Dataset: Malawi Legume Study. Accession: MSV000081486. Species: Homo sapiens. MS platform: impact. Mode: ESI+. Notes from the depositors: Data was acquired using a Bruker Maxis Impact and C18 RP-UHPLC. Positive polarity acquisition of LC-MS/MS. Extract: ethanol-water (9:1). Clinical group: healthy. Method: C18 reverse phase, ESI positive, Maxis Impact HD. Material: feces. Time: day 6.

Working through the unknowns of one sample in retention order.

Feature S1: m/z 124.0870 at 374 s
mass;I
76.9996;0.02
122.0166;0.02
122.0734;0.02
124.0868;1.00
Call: Ion formula probably C6H10N3+.

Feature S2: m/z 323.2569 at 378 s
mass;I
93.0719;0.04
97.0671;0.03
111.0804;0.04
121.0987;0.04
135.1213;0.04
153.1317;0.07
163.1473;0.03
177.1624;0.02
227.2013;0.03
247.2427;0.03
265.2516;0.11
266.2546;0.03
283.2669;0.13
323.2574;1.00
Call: Ion formula probably C20H35O3+. A better scan would help confirm this.

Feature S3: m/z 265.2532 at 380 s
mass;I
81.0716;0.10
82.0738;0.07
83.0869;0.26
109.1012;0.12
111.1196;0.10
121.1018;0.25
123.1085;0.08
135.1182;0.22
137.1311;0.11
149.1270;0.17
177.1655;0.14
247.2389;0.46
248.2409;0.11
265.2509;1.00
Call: Composition C18H33O+; not identified further.

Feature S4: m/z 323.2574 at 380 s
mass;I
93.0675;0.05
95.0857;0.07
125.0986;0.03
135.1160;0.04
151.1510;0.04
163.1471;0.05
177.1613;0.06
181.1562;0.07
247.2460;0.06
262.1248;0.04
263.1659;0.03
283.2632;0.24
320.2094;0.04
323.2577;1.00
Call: Composition C20H35O3+; not identified further. A better scan would help confirm this.

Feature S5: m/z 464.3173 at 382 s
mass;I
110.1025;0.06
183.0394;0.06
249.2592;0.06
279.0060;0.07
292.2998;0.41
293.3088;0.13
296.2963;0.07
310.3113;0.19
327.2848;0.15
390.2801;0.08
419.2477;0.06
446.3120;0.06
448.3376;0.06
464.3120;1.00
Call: Composition C23H47NO6P+; not identified further. A better scan would help confirm this.

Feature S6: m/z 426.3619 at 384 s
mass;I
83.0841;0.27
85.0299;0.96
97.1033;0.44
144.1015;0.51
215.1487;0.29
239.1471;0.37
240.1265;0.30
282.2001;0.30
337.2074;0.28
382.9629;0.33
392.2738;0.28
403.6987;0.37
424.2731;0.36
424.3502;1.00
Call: Composition C25H48NO4+; not identified further. A better scan would help confirm this.

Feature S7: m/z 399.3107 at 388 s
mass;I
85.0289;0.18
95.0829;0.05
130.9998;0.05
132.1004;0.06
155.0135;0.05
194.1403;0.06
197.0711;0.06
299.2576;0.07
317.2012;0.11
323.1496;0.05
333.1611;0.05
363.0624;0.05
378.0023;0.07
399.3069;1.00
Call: Ion formula probably C21H44NaO5+. Another ion of the same compound would help confirm this.

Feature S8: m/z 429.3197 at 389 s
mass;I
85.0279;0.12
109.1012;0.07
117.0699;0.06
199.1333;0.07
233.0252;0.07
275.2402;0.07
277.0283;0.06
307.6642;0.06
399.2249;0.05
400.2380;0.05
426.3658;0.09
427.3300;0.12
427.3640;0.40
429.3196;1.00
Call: Low-mass fragments fit 117.0699 C9H9+, 109.1012 C8H13+.

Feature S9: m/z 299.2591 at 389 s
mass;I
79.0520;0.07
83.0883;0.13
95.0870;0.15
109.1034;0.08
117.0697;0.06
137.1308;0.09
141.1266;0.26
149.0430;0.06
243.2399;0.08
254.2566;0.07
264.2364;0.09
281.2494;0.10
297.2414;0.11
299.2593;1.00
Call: Composition C18H35O3+; not identified further.

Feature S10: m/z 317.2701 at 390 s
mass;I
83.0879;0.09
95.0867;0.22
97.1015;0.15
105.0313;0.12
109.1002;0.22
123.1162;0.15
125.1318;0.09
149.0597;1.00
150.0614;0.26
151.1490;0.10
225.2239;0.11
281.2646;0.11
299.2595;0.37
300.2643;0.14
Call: Composition C18H37O4+; not identified further.

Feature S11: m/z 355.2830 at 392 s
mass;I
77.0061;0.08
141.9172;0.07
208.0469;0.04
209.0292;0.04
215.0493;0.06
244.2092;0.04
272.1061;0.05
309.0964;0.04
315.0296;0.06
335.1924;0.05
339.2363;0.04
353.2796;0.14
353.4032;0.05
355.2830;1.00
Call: Ion formula probably C21H39O4+. A better scan would help confirm this.

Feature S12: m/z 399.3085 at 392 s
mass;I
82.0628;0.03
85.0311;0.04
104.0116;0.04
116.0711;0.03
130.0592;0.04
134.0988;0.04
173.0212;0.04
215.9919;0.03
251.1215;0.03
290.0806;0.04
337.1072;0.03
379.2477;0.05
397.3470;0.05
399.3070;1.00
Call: Ion formula probably C21H44NaO5+. Another ion of the same compound would help confirm this.

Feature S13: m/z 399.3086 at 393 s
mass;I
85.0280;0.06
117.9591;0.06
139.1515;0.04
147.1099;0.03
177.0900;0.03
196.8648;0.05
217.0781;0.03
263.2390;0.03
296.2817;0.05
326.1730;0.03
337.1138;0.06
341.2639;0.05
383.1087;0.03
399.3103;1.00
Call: Ion formula probably C21H44NaO5+. Another ion of the same compound would help confirm this.

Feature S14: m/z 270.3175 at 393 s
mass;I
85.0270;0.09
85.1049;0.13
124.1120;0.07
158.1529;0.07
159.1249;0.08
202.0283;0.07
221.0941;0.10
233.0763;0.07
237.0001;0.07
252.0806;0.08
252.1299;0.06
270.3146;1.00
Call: Ion formula probably C18H40N+.

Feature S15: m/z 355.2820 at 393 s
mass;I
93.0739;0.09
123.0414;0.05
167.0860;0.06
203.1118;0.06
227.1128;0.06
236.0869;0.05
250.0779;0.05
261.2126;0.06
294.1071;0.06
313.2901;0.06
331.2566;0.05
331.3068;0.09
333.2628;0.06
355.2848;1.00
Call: Ion formula probably C19H40NaO4+. Another ion of the same compound would help confirm this.
